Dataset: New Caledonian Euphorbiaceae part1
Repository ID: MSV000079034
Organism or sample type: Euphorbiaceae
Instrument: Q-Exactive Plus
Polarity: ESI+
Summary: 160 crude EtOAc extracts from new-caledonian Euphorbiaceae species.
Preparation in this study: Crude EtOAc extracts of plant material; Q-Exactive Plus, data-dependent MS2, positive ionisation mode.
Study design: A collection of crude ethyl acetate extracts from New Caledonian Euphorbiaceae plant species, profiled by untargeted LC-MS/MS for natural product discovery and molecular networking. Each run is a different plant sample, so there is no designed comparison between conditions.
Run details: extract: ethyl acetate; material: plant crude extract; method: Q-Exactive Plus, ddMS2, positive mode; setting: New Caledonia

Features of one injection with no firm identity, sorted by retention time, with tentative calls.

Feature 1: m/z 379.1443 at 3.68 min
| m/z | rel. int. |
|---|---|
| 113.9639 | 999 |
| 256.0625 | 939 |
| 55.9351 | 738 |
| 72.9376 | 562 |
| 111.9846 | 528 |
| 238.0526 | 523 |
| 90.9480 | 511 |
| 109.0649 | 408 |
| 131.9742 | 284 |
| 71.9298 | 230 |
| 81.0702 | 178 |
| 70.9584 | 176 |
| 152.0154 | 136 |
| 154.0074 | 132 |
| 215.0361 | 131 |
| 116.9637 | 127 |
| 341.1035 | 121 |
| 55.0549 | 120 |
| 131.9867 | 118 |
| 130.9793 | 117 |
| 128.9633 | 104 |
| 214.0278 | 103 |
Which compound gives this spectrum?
Reads as iron adduct ion (FeC18H29NO4+).

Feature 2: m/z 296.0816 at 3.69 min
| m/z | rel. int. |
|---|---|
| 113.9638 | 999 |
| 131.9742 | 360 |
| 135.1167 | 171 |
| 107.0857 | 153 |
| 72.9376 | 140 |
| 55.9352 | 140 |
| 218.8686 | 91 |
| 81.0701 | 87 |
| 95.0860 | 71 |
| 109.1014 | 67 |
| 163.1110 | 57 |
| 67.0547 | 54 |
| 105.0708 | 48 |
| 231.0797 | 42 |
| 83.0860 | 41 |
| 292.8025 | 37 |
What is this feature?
Small ions: 109.1014 C8H13+, 107.0857 C8H11+, 95.0860 C7H11+, 81.0701 C6H9+, 67.0547 C5H7+.

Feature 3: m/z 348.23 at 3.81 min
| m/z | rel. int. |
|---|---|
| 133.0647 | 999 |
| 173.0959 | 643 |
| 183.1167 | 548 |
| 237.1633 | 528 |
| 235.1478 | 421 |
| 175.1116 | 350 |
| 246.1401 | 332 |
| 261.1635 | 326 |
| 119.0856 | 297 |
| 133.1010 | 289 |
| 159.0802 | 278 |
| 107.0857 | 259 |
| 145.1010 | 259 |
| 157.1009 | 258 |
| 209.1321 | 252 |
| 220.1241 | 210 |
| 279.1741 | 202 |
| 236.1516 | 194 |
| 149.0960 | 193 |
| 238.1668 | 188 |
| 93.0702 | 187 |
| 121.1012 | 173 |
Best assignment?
Small ions: 157.1009 C12H13+, 149.0960 C10H13O+, 119.0856 C9H11+, 107.0857 C8H11+, 93.0702 C7H9+.

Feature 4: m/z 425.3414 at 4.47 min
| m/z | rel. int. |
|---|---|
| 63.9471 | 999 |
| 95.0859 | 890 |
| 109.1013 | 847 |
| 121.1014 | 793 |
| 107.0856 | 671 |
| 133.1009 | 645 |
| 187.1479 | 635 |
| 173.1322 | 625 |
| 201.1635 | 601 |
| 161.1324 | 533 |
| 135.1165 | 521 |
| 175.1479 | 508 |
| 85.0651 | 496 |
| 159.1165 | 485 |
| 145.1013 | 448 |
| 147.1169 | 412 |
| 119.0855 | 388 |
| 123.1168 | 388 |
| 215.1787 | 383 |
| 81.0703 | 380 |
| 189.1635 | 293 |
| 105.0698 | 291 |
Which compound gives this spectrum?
Small ions: 173.1322 C13H17+, 161.1324 C12H17+, 119.0855 C9H11+, 109.1013 C8H13+, 107.0856 C8H11+, 105.0698 C8H9+, 95.0859 C7H11+, 85.0651 C5H9O+, 81.0703 C6H9+.

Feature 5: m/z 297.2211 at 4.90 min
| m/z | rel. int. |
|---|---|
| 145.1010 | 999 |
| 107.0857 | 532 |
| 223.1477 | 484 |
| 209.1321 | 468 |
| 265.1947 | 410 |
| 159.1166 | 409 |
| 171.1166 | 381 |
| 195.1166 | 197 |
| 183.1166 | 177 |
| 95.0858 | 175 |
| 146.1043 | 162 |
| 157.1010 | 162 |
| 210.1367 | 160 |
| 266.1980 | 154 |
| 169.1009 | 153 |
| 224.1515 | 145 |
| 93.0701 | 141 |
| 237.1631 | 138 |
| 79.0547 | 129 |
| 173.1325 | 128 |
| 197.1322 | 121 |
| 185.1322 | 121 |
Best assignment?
Small ions: 173.1325 C13H17+, 171.1166 C13H15+, 169.1009 C13H13+, 157.1010 C12H13+, 107.0857 C8H11+, 95.0858 C7H11+, 93.0701 C7H9+, 79.0547 C6H7+.

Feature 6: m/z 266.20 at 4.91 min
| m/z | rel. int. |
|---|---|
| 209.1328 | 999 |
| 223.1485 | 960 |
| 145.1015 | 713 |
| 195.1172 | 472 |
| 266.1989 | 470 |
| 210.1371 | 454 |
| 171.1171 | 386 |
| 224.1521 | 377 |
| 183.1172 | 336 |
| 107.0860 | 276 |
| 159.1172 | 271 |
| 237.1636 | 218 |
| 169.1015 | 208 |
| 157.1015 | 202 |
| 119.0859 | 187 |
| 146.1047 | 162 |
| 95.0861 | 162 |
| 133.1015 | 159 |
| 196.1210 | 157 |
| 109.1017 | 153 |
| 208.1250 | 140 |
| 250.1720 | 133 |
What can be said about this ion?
Unknown.

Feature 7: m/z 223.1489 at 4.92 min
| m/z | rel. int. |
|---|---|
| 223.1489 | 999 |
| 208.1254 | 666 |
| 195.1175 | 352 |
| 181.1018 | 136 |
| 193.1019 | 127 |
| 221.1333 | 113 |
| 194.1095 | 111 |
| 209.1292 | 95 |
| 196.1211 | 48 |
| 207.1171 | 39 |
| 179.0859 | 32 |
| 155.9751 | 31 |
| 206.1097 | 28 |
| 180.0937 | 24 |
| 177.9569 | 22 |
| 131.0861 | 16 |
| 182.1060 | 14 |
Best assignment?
No annotation.

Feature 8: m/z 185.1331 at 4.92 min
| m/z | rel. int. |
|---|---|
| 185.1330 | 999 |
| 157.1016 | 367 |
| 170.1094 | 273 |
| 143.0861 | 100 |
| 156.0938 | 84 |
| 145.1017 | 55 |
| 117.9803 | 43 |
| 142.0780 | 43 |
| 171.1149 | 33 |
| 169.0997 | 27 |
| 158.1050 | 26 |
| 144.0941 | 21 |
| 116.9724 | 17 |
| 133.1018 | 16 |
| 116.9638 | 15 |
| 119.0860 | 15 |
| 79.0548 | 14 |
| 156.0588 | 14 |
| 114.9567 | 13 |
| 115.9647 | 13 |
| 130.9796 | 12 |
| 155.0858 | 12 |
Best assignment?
Small ions: 157.1016 C12H13+, 143.0861 C11H11+.

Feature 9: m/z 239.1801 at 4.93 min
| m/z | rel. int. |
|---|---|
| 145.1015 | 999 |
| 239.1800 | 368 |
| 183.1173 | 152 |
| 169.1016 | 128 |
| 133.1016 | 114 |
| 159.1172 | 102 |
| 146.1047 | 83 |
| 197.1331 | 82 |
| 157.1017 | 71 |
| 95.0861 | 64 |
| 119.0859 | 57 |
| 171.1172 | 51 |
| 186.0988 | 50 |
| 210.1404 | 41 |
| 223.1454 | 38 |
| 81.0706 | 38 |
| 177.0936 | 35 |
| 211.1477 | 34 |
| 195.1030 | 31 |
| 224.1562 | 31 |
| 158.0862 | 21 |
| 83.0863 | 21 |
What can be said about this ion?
Small ions: 171.1172 C13H15+, 169.1016 C13H13+, 157.1017 C12H13+, 119.0859 C9H11+, 95.0861 C7H11+.

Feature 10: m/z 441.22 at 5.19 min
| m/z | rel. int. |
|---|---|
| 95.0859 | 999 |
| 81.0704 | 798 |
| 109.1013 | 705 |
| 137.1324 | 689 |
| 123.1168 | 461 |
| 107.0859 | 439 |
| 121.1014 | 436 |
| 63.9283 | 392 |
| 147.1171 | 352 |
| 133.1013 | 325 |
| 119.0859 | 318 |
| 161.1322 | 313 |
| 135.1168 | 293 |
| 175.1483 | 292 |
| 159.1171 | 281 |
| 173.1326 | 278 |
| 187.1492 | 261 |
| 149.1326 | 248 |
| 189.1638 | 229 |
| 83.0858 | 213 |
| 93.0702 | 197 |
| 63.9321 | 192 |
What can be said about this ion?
Small ions: 173.1326 C13H17+, 161.1322 C12H17+, 149.1326 C11H17+, 137.1324 C10H17+, 119.0859 C9H11+, 109.1013 C8H13+, 107.0859 C8H11+, 95.0859 C7H11+, 93.0702 C7H9+, 83.0858 C6H11+, 81.0704 C6H9+.

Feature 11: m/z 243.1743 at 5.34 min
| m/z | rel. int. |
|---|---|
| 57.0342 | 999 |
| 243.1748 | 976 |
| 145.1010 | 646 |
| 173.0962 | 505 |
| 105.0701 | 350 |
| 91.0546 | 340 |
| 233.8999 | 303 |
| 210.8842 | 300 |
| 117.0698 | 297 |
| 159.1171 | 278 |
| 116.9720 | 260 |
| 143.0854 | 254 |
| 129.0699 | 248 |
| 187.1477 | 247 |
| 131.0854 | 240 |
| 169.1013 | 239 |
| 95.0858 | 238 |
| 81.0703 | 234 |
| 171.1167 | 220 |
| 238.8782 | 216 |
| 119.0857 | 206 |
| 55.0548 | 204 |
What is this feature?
Small ions: 171.1167 C13H15+, 169.1013 C13H13+, 143.0854 C11H11+, 131.0854 C10H11+, 129.0699 C10H9+, 119.0857 C9H11+, 117.0698 C9H9+, 105.0701 C8H9+, 95.0858 C7H11+, 91.0546 C7H7+, 81.0703 C6H9+, 55.0548 C4H7+. Possible markers: 91.0546 (benzyl or tropylium).

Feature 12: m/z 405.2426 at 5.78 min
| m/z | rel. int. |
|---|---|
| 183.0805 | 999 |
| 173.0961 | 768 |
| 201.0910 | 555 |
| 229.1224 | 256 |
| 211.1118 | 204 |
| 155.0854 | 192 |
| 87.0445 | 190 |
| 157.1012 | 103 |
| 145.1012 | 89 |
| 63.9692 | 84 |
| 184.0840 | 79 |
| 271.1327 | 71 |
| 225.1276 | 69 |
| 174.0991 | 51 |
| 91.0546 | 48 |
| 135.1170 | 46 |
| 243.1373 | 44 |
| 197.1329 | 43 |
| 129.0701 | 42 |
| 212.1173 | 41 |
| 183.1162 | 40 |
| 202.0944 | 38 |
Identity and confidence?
Small ions: 157.1012 C12H13+, 155.0854 C12H11+, 87.0445 C4H7O2+.

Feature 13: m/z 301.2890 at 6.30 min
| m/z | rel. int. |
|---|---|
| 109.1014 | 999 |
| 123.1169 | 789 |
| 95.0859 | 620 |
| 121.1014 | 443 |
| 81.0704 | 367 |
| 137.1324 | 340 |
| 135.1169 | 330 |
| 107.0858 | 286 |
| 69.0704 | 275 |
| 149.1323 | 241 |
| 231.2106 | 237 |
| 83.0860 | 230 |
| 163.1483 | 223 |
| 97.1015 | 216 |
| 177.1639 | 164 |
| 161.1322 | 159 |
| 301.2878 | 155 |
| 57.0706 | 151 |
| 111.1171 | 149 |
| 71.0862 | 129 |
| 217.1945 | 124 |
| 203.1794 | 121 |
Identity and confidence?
Small ions: 163.1483 C12H19+, 161.1322 C12H17+, 149.1323 C11H17+, 137.1324 C10H17+, 111.1171 C8H15+, 109.1014 C8H13+, 107.0858 C8H11+, 97.1015 C7H13+, 95.0859 C7H11+, 83.0860 C6H11+, 81.0704 C6H9+, 71.0862 C5H11+, 69.0704 C5H9+.

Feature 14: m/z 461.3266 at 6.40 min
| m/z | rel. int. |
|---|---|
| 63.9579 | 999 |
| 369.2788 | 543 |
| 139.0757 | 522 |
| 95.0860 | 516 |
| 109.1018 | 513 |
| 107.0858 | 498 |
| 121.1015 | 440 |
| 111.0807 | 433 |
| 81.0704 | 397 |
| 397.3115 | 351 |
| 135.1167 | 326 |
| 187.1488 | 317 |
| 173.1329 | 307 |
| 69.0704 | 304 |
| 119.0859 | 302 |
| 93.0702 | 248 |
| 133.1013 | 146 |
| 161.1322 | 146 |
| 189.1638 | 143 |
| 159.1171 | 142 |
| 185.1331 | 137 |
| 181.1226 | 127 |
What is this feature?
Small ions: 173.1329 C13H17+, 161.1322 C12H17+, 139.0757 C8H11O2+, 119.0859 C9H11+, 111.0807 C7H11O+, 109.1018 C8H13+, 107.0858 C8H11+, 95.0860 C7H11+, 93.0702 C7H9+, 81.0704 C6H9+, 69.0704 C5H9+.

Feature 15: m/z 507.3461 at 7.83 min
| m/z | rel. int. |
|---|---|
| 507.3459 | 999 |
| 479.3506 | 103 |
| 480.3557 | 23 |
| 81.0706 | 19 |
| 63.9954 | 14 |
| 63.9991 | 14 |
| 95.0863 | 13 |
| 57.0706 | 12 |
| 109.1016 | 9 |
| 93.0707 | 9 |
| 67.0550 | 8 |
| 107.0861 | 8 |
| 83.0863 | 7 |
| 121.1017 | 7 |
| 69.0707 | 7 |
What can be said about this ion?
Small ions: 109.1016 C8H13+, 107.0861 C8H11+, 83.0863 C6H11+, 81.0706 C6H9+, 57.0706 C4H9+.

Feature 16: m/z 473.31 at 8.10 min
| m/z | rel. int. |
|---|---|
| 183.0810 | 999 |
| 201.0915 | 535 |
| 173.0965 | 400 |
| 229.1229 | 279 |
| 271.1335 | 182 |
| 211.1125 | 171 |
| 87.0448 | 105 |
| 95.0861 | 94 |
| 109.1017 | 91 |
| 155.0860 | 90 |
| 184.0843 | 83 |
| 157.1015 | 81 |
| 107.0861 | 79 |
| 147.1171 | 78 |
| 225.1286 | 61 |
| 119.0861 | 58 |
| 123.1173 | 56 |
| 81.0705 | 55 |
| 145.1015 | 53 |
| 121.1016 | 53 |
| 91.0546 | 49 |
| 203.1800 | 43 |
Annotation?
Small ions: 157.1015 C12H13+, 155.0860 C12H11+, 119.0861 C9H11+, 109.1017 C8H13+, 107.0861 C8H11+, 95.0861 C7H11+, 81.0705 C6H9+.

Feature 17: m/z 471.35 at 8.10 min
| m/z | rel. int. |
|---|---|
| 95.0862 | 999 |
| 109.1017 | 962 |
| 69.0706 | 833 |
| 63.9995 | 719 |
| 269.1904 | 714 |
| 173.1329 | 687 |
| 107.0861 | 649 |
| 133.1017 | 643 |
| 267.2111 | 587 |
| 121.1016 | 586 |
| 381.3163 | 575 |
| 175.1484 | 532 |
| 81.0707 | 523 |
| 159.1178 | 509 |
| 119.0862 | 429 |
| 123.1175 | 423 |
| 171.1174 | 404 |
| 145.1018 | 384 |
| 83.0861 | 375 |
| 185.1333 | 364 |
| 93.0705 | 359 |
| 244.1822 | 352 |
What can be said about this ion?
Small ions: 173.1329 C13H17+, 171.1174 C13H15+, 119.0862 C9H11+, 109.1017 C8H13+, 107.0861 C8H11+, 95.0862 C7H11+, 93.0705 C7H9+, 83.0861 C6H11+, 69.0706 C5H9+.

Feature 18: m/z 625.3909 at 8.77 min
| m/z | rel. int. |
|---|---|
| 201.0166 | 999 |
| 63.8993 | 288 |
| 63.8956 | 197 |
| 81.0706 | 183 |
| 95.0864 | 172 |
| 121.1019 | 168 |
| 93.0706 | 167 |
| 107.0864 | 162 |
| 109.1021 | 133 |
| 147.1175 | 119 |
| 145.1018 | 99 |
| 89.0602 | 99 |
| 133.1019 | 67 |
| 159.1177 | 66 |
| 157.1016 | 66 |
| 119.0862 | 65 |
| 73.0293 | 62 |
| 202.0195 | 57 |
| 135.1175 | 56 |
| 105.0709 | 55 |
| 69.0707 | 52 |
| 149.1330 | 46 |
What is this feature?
Small ions: 157.1016 C12H13+, 119.0862 C9H11+, 93.0706 C7H9+, 89.0602 C4H9O2+.

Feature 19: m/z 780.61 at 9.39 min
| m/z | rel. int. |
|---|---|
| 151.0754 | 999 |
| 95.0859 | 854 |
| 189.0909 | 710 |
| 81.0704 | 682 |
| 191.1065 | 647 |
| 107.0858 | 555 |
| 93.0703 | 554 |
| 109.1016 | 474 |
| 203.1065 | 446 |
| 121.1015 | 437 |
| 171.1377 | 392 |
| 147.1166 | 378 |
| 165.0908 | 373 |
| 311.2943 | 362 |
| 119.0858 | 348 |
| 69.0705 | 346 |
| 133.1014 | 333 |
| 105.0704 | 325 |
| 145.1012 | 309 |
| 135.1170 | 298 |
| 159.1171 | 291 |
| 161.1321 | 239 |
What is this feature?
Small ions: 161.1321 C12H17+, 119.0858 C9H11+, 109.1016 C8H13+, 107.0858 C8H11+, 105.0704 C8H9+, 95.0859 C7H11+, 93.0703 C7H9+, 81.0704 C6H9+, 69.0705 C5H9+.

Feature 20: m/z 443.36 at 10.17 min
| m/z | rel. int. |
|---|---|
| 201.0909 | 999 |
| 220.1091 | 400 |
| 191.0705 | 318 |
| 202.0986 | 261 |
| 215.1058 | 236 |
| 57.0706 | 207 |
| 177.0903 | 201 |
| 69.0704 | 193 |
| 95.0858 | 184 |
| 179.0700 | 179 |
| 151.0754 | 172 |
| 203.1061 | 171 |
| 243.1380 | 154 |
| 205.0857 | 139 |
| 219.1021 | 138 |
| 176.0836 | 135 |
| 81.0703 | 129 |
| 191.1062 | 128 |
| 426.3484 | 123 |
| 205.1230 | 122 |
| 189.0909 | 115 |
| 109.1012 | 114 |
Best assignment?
Small ions: 109.1012 C8H13+, 95.0858 C7H11+, 81.0703 C6H9+, 69.0704 C5H9+, 57.0706 C4H9+.

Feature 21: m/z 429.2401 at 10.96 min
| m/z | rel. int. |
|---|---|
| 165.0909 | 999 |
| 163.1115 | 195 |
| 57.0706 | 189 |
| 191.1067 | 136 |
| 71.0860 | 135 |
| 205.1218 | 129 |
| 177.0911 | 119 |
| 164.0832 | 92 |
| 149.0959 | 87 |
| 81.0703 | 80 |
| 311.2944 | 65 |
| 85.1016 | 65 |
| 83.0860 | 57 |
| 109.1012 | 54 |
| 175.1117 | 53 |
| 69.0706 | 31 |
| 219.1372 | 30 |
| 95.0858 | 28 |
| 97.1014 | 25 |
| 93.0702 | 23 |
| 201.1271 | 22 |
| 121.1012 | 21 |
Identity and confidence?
Small ions: 149.0959 C10H13O+, 109.1012 C8H13+, 85.1016 C6H13+, 83.0860 C6H11+, 81.0703 C6H9+, 71.0860 C5H11+, 57.0706 C4H9+.
